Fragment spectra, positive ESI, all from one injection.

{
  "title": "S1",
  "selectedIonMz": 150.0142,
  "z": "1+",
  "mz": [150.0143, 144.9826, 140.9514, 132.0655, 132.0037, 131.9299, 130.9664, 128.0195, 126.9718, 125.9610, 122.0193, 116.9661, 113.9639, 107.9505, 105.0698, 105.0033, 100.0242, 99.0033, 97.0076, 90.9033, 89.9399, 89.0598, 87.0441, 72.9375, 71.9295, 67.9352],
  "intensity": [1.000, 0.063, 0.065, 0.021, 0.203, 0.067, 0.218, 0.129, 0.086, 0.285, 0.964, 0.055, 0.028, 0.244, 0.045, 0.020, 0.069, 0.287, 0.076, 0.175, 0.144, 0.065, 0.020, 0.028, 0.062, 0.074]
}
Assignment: Likely inorganic or metal-containing ion. This scan alone may not settle the call. (p = 0.78). Observed at 12 s.

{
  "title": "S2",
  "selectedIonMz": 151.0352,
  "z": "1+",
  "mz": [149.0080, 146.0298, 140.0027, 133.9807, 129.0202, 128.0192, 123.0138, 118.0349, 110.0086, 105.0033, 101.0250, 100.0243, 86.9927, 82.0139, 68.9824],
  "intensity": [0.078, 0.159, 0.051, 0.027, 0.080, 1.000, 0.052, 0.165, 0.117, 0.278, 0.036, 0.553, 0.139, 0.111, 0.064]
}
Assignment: Likely magnesium adduct ion: MgC5H7N2O2+. (p = 0.79). Observed at 13 s.

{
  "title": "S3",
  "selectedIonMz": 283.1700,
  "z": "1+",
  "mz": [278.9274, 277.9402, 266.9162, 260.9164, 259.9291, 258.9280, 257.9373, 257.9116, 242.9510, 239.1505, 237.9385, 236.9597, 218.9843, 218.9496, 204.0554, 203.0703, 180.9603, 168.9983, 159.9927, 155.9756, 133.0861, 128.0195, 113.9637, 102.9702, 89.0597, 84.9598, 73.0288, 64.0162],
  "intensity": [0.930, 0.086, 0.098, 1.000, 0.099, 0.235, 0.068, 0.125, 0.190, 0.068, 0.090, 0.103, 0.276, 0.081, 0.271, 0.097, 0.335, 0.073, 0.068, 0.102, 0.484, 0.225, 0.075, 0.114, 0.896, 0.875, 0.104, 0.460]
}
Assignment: Low-mass fragments fit 133.0861 C6H13O3+, 89.0597 C4H9O2+, 73.0288 C3H5O2+. Often a marker: 133.0861 (polyethylene glycol unit), 89.0597 (polyethylene glycol unit); isomers are possible. Observed at 13 s.

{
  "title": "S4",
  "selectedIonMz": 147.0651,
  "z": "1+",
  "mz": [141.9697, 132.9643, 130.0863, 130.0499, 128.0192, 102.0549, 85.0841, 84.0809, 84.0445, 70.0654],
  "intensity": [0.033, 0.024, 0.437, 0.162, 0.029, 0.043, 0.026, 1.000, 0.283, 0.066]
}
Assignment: Low-mass fragments fit 84.0809 C5H10N+, 84.0445 C4H6NO+, 70.0654 C4H8N+. Often a marker: 84.0809 (lysine or pipecolate immonium), 84.0445 (glutamate or glutamine fragment); isomers are possible. Observed at 14 s.

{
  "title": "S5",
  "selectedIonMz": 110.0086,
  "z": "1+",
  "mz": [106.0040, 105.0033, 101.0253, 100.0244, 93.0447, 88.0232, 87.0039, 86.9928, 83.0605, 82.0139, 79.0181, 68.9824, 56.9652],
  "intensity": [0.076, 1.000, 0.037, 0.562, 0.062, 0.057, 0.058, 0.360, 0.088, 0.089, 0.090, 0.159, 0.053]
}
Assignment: Likely magnesium adduct ion: MgC3H4NO2+. (p = 0.96). Observed at 14 s.

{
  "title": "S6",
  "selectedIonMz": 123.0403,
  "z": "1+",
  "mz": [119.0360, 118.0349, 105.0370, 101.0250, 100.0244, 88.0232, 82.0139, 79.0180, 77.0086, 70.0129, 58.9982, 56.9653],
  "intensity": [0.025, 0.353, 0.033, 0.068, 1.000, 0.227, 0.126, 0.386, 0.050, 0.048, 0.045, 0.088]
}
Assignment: Likely magnesium adduct ion: MgC4H7N2O+. This scan alone may not settle the call. (p = 0.85). Observed at 14 s.

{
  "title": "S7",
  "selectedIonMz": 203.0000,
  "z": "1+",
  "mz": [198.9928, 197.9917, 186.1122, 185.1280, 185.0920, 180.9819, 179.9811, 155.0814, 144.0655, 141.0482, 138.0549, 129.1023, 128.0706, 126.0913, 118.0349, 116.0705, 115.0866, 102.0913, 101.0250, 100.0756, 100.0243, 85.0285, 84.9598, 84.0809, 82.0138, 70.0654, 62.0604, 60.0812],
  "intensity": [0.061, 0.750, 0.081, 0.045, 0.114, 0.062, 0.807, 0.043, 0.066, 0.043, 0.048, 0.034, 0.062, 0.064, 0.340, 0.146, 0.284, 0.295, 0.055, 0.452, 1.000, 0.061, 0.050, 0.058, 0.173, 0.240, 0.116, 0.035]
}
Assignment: Low-mass fragments fit 85.0285 C4H5O2+. Observed at 15 s.

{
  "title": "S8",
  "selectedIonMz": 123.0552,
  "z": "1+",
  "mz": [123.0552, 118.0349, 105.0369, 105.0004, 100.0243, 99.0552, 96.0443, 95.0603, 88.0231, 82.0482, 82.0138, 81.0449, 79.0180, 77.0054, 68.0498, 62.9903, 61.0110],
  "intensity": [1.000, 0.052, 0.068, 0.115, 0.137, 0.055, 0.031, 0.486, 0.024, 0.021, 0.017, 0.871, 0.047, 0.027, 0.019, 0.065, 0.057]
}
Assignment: Tentatively imidazole propionate, O=C(O)CCc1c[nH]cn1 (C6H8N2O2, [M+H-H2O]+). (p = 0.55). Observed at 16 s.
Chance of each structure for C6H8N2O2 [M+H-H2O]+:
- imidazole propionate, O=C(O)CCc1c[nH]cn1, p=55%
- 2-(1,2-dihydropyrazin-2-yl)acetic acid, O=C(O)CC1C=NC=CN1, p=4%
- something else, p=41%
Peaks:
- 79.0180 C5H3O+
- 81.0449 C4H5N2+
- 95.0603 C5H7N2+
- 123.0552 precursor

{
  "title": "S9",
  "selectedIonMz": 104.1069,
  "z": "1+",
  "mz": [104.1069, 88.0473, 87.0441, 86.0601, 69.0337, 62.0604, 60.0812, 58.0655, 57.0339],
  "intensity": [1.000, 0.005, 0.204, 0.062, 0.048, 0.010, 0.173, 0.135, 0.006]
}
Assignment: Ion formula C5H14NO+; adduct and structure open. Observed at 16 s.

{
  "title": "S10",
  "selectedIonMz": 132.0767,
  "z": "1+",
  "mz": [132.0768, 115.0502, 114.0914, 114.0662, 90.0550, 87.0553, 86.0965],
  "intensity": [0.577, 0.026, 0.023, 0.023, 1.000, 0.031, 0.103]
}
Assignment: Likely Creatine, CN(CC(=O)O)C(=N)N (C4H9N3O2, [M+H]+). Class: Carboxylic acids and derivatives. (p = 0.89). Observed at 16 s.
Chance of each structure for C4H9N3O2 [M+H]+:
- Creatine, CN(CC(=O)O)C(=N)N, p=89%
- something else, p=11%
Peaks:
- 90.0550 C3H8NO2+
- 132.0768 precursor

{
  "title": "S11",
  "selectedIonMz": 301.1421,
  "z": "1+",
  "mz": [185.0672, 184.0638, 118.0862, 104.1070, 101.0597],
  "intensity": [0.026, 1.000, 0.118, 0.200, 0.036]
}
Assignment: Low-mass fragments fit 118.0862 C5H12NO2+, 104.1070 C5H14NO+. Often a marker: 104.1070 (choline); isomers are possible. Observed at 17 s.

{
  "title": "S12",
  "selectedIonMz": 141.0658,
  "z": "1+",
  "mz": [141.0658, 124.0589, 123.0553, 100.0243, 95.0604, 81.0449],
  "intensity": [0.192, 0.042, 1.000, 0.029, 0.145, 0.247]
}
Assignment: Tentatively imidazole propionate, O=C(O)CCc1c[nH]cn1 (C6H8N2O2, [M+H]+). (p = 0.53). Observed at 17 s.
Chance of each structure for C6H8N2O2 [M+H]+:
- imidazole propionate, O=C(O)CCc1c[nH]cn1, p=53%
- 2-(1,2-dihydropyrazin-2-yl)acetic acid, O=C(O)CC1C=NC=CN1, p=5%
- something else, p=42%
Peaks:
- 81.0449 C4H5N2+
- 95.0604 C5H7N2+
- 123.0553 C6H7N2O+
- 141.0658 precursor

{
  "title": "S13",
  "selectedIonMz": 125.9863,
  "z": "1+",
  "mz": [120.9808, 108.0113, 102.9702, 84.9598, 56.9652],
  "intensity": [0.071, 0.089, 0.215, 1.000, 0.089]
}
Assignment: Likely calcium adduct ion: CaC3H4NO2+. (p = 0.65). Observed at 17 s.

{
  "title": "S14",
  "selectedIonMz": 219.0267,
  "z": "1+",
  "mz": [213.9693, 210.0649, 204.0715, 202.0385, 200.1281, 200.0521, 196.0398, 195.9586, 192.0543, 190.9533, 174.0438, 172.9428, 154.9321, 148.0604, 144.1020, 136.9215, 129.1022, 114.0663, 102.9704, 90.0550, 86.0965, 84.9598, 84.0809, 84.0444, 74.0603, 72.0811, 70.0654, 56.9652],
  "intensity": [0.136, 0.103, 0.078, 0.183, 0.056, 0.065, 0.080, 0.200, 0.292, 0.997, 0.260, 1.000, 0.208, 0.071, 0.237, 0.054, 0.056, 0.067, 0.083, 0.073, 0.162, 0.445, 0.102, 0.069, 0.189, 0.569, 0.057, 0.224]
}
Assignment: Low-mass fragments fit 90.0550 C3H8NO2+, 84.0444 C4H6NO+, 74.0603 C3H8NO+, 70.0654 C4H8N+. Observed at 17 s.

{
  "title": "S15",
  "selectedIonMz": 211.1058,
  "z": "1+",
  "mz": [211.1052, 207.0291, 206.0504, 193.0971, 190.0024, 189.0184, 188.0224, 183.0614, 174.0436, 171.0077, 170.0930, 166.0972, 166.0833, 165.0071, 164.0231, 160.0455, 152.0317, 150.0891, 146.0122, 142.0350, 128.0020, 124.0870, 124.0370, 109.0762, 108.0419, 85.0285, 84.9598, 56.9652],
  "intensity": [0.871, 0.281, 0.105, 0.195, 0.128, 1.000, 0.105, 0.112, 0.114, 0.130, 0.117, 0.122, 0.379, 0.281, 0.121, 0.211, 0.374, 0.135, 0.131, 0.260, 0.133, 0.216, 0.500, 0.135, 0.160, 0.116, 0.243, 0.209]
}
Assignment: Ion formula probably C8H16N2NaO3+. This ion alone may not settle the call. Observed at 18 s.

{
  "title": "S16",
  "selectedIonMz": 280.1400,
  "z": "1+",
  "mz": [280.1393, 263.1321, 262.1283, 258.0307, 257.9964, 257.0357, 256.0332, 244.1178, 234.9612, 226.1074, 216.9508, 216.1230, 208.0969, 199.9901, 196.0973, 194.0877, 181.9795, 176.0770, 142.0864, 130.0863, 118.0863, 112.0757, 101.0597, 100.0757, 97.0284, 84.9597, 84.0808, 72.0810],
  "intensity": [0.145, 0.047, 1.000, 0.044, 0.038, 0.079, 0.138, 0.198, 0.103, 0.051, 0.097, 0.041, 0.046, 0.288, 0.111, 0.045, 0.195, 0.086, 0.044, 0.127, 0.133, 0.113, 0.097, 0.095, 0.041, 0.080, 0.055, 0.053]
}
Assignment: Ion formula probably C11H22NO7+. (p = 0.60). Observed at 18 s.
Peaks:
- 72.0810 C4H10N+
- 84.0808 C5H10N+
- 97.0284 C5H5O2+
- 100.0757 C5H10NO+
- 101.0597 C5H9O2+
- 112.0757 C6H10NO+
- 118.0863 C5H12NO2+
- 130.0863 C6H12NO2+
- 142.0864 C7H12NO2+
- 196.0973 C10H14NO3+
- 208.0969 C11H14NO3+
- 216.1230 C10H18NO4+
- 226.1074 C11H16NO4+
- 244.1178 C11H18NO5+
- 262.1283 C11H20NO6+
- 280.1393 precursor

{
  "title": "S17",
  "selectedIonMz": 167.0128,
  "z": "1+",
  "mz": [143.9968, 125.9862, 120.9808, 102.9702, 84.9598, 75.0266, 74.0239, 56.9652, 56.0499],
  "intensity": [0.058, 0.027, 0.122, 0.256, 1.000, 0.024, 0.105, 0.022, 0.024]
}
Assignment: Likely calcium adduct ion: CaC5H7N2O2+. This scan alone may not settle the call. (p = 0.87). Observed at 18 s.

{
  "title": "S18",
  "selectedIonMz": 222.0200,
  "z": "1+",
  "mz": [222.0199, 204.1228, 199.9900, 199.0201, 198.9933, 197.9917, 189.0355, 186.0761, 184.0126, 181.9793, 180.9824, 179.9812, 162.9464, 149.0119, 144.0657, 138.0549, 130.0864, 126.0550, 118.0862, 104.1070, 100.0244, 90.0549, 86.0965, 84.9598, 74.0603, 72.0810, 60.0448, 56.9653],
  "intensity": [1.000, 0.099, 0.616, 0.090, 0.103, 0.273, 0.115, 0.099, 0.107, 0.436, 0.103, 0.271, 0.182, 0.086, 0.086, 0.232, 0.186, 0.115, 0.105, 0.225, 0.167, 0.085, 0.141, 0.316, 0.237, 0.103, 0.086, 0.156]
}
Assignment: Ion formula probably C5H13KNO4S+. This scan alone may not settle the call. Much of the strong signal is not assigned to this ion. Observed at 18 s.

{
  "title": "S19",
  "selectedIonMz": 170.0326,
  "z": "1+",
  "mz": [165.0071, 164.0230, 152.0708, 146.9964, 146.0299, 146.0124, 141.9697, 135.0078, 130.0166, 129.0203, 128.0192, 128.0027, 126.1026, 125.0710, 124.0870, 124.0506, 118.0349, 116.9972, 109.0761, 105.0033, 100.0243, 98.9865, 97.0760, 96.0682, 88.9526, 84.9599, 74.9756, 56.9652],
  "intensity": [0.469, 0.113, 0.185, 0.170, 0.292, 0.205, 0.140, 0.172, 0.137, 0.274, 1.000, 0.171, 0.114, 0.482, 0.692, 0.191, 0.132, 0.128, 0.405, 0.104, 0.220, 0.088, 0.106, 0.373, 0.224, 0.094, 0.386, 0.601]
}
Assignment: Not annotated. Observed at 19 s.

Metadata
Source given for the study: environmental samples
Instrument: Q Exactive
Preparation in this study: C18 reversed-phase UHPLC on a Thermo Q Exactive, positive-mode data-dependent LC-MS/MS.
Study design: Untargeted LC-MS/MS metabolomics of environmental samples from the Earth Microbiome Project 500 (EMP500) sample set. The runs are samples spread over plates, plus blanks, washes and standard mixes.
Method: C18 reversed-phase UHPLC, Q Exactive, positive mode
Study: EMP 500 Metabolomics
